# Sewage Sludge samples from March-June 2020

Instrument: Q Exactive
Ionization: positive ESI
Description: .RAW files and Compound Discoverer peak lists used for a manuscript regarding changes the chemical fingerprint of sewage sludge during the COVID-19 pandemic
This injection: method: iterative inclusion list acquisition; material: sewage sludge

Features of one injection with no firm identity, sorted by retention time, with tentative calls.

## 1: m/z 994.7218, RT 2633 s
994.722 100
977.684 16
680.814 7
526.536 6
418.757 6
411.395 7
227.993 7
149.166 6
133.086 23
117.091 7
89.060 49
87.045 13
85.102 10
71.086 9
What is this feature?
[M+NH4]+ of C49H100O18; a weak lead is CCCCCCCCCCCCCCCOCCOCCOCCOCCOCCOCCOCCOCCOCCOCCOCCOCCOCCOCCOCCOCCOCCO or something close to it. A better scan would help confirm this. (p = 0.50).
Candidates for C49H100O18 [M+NH4]+, with the chance of each: CCCCCCCCCCCCCCCOCCOCCOCCOCCOCCOCCOCCOCCOCCOCCOCCOCCOCCOCCOCCOCCOCCO: 0.32; other: 0.68
Peak formulas, by exact mass: 994.722: C49H104NO18+ (precursor); 133.086: C6H13O3+; 117.091: C6H13O2+; 89.060: C4H9O2+; 87.045: C4H7O2+; 85.102: C6H13+; 71.086: C5H11+

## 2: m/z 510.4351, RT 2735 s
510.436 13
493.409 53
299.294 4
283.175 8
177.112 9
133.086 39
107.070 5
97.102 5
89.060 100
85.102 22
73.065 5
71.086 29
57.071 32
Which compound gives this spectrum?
[M+NH4]+ of C27H56O7; a weak lead is CCCCCCCCCCCCCCCOCCOCCOCCOCCOCCOCCO or something close to it. (p = 0.52).
Candidates for C27H56O7 [M+NH4]+, with the chance of each: CCCCCCCCCCCCCCCOCCOCCOCCOCCOCCOCCO: 0.36; CCCCCCCCCCCCOCCOCCOCCOCCOCCOCCOC(C)C: 0.05; other: 0.59
Peak formulas, by exact mass: 510.436: C27H60NO7+ (precursor); 107.070: C4H11O3+; 97.102: C7H13+; 85.102: C6H13+; 73.065: C4H9O+; 71.086: C5H11+; 57.071: C4H9+

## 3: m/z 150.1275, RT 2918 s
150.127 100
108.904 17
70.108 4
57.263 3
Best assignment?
Ion formula probably C10H16N+. A better scan would help confirm this.

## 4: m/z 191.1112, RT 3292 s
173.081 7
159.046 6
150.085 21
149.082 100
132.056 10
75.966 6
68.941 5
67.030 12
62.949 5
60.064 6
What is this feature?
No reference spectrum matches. No confident formula.

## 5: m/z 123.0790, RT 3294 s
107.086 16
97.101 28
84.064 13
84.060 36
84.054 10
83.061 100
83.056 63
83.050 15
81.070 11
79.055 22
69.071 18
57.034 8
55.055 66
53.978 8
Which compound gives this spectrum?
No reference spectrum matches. No confident formula. Small ions: 107.086 C8H11+, 83.061 C4H7N2+, 81.070 C6H9+, 79.055 C6H7+, 57.034 C3H5O+.
